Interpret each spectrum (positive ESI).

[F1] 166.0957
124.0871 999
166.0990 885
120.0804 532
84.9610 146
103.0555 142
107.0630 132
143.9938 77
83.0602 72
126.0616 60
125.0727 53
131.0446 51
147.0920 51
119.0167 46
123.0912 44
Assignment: Fragments with one fitting formula: 124.0871 C6H10N3+, 120.0804 C8H10N+, 83.0602 C4H7N2+. Possible markers: 120.0804 (phenylalanine immonium). No formula scored well. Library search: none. Observed at 398 s.

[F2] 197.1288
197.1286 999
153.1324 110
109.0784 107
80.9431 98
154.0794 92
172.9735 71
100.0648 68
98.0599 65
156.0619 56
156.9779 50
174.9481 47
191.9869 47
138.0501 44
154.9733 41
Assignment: Best ion formula, uncertain: C10H17N2O2+. This scan alone may not settle the call. Observed at 418 s.

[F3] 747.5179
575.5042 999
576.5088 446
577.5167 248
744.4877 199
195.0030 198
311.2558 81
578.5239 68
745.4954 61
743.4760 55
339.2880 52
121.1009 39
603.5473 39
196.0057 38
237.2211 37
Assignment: Best ion formula, uncertain: C40H76O10P+. Observed at 446 s.
Fragment ions: m/z 577.5167 C37H69O4+ loss of C3H7O6P; m/z 575.5042 C37H67O4+ loss of C3H9O6P; m/z 339.2880 C21H39O3+

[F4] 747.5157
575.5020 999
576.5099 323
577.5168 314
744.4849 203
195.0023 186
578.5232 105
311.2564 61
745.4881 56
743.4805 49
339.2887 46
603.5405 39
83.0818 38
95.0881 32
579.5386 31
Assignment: C40H76O10P+; most likely C40H75O10P as [M+H]+. No structure assigned. Likely class: Glycerophospholipids. This scan alone may not settle the call. Observed at 444 s.
Fragment ions: m/z 577.5168 C37H69O4+ loss of C3H7O6P; m/z 576.5099 C37H68O4+•; m/z 575.5020 C37H67O4+ loss of C3H9O6P; m/z 339.2887 C21H39O3+

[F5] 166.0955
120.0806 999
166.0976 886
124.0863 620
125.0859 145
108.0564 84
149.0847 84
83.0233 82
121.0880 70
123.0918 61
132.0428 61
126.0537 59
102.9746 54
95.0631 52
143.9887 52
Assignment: Fragments with one fitting formula: 124.0863 C6H10N3+, 120.0806 C8H10N+, 83.0233 C3H3N2O+. Possible markers: 120.0806 (phenylalanine immonium). No formula scored well. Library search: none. Observed at 399 s.

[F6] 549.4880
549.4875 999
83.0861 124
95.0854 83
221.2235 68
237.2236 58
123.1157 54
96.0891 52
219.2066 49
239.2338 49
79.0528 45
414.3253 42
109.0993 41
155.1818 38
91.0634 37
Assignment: Best ion formula, uncertain: C35H65O4+. This scan alone may not settle the call. Observed at 439 s.

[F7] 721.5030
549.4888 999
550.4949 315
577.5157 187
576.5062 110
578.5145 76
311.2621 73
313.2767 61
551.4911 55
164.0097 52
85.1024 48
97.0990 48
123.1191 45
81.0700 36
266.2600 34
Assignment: Best ion formula, uncertain: C38H74O10P+. Observed at 450 s.
Fragment ions: m/z 549.4888 C35H65O4+ loss of C3H9O6P

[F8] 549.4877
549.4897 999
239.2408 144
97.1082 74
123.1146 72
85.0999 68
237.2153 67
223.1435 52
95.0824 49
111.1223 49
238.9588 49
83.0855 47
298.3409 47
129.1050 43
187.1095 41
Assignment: Best ion formula, uncertain: C35H65O4+. This scan alone may not settle the call. Observed at 442 s.

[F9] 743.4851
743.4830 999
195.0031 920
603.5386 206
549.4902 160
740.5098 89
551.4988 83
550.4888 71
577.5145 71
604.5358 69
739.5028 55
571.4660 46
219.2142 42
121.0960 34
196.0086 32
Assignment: Best ion formula, uncertain: C38H73NaO10P+. Observed at 406 s.
Fragment ions: m/z 743.4830 C38H73NaO10P+ precursor; m/z 577.5145 C35H70NaO4+ loss of C3H3O6P; m/z 551.4988 C33H68NaO4+ loss of C5H5O6P; m/z 195.0031 C3H9NaO6P+

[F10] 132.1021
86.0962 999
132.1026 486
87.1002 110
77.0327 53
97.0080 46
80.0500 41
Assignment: [M+H]+ of C6H13NO2; a weak lead is Leucine, CC(C)CC(N)C(=O)O or something close to it. Likely class: Carboxylic acids and derivatives. Observed at 446 s.
Ranked candidates for C6H13NO2 [M+H]+: Leucine, CC(C)CC(N)C(=O)O: 63%; Isoleucine, CCC(C)C(N)C(=O)O: 6%; other: 31%
Fragment ions: m/z 132.1026 C6H14NO2+ precursor; m/z 86.0962 C5H12N+ loss of CH2O2; m/z 80.0500 C5H6N+ loss of CH8O2

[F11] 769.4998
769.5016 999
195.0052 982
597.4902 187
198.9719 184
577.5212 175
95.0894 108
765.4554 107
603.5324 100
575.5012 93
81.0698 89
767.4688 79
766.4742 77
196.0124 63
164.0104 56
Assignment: C40H75NaO10P+; most likely C40H75O10P as [M+Na]+. No structure assigned. Likely class: Glycerophospholipids. Observed at 448 s.
Fragment ions: m/z 769.5016 C40H75NaO10P+ precursor; m/z 577.5212 C37H69O4+ loss of C3H6NaO6P; m/z 81.0698 C6H9+

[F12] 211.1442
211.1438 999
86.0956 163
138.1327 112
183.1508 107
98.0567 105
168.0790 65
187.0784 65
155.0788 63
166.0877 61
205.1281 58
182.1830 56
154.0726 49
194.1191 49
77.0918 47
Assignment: The ion is C11H19N2O2+. Observed at 392 s.

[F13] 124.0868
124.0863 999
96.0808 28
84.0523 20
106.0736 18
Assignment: Best ion formula, uncertain: C6H10N3+. Observed at 399 s.

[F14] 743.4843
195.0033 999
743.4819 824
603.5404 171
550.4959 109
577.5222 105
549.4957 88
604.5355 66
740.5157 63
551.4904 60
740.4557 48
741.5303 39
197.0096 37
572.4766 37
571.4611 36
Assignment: Best ion formula, uncertain: C38H73NaO10P+. Observed at 406 s.
Fragment ions: m/z 743.4819 C38H73NaO10P+ precursor; m/z 195.0033 C3H9NaO6P+

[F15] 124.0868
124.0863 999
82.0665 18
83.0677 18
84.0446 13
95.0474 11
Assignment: The ion is C6H10N3+. This scan alone may not settle the call. Observed at 386 s.

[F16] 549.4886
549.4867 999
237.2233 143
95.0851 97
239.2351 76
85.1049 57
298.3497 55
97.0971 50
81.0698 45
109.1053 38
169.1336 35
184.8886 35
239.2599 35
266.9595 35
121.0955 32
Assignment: Best ion formula, uncertain: C35H65O4+. This scan alone may not settle the call. Observed at 443 s.

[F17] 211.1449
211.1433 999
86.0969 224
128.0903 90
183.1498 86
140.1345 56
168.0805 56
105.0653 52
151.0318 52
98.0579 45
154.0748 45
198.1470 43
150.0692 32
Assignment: C11H19N2O2+; most likely C11H18N2O2 as [M+H]+. No structure assigned. Observed at 424 s.

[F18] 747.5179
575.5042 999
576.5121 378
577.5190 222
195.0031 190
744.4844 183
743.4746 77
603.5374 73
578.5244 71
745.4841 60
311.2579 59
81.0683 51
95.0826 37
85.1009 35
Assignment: Best ion formula, uncertain: C40H76O10P+. Observed at 446 s.
Fragment ions: m/z 577.5190 C37H69O4+ loss of C3H7O6P; m/z 576.5121 C37H68O4+•; m/z 575.5042 C37H67O4+ loss of C3H9O6P; m/z 311.2579 C19H35O3+

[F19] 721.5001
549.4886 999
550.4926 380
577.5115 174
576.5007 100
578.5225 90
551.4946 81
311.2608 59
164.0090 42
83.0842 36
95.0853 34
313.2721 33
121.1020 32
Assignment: Best ion formula, uncertain: C38H74O10P+. Observed at 448 s.
Fragment ions: m/z 549.4886 C35H65O4+ loss of C3H9O6P

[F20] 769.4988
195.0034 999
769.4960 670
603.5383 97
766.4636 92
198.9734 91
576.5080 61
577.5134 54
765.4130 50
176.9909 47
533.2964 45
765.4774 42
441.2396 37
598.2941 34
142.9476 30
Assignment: Best ion formula, uncertain: C40H75NaO10P+. Observed at 446 s.
Fragment ions: m/z 769.4960 C40H75NaO10P+ precursor; m/z 195.0034 C3H9NaO6P+

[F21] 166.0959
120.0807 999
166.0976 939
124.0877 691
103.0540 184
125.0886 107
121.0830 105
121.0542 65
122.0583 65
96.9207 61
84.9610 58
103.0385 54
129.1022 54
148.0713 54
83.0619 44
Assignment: Fragments with one fitting formula: 129.1022 C6H13N2O+, 120.0807 C8H10N+. Possible markers: 120.0807 (phenylalanine immonium). No formula scored well. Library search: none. Observed at 432 s.

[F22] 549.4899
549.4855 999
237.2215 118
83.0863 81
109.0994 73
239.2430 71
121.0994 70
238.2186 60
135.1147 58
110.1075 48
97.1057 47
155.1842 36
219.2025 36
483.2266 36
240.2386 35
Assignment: Best ion formula, uncertain: C35H65O4+. Observed at 407 s.

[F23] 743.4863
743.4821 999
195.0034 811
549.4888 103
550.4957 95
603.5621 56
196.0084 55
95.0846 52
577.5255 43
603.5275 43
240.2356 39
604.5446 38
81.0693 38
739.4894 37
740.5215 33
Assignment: C38H73NaO10P+; most likely C38H73O10P as [M+Na]+. No structure assigned. Likely class: Glycerophospholipids. Observed at 408 s.
Fragment ions: m/z 743.4821 C38H73NaO10P+ precursor; m/z 549.4888 C35H65O4+ loss of C3H8NaO6P; m/z 195.0034 C3H9NaO6P+; m/z 95.0846 C7H11+; m/z 81.0693 C6H9+

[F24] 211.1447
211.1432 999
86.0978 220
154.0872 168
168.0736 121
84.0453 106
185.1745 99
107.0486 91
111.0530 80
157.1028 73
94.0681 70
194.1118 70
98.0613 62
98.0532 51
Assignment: Best ion formula, uncertain: C11H19N2O2+. Observed at 393 s.

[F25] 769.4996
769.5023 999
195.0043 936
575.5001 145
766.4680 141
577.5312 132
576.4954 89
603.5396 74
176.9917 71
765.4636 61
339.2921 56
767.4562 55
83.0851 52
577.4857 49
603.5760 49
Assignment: Best ion formula, uncertain: C40H75NaO10P+. Observed at 447 s.
Fragment ions: m/z 769.5023 C40H75NaO10P+ precursor; m/z 575.5001 C35H68NaO4+ loss of C5H7O6P; m/z 176.9917 C3H7NaO5P+; m/z 83.0851 C6H11+

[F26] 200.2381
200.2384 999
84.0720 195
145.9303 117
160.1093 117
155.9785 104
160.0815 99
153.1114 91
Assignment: Best ion formula, uncertain: C13H30N+. Observed at 445 s.

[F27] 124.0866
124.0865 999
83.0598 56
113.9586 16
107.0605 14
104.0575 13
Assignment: The ion is C6H10N3+. This scan alone may not settle the call. Observed at 396 s.
Fragment ions: m/z 124.0865 C6H10N3+ precursor; m/z 107.0605 C6H7N2+ loss of NH3; m/z 83.0598 C4H7N2+ loss of C2H3N

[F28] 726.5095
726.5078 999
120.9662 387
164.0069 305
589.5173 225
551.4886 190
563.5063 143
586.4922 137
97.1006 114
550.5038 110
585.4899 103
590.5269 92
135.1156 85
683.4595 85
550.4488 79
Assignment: Best ion formula, uncertain: C40H73NO8P+. Observed at 453 s.

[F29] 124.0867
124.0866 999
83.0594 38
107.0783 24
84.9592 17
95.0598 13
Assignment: The ion is C6H10N3+. This scan alone may not settle the call. Observed at 400 s.
Fragment ions: m/z 124.0866 C6H10N3+ precursor; m/z 95.0598 C5H7N2+ loss of CH3N; m/z 83.0594 C4H7N2+ loss of C2H3N

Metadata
Organism: Escherichia coli
Mass spectrometer: maXis 4G
Preparation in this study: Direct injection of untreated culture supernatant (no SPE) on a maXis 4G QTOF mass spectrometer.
Sample metadata: method: direct injection, maXis 4G; extract: untreated, no SPE; setting: American Gut bloom isolates; material: culture supernatant
Data set: AMG Bloom Attack untreated supernatant
Repository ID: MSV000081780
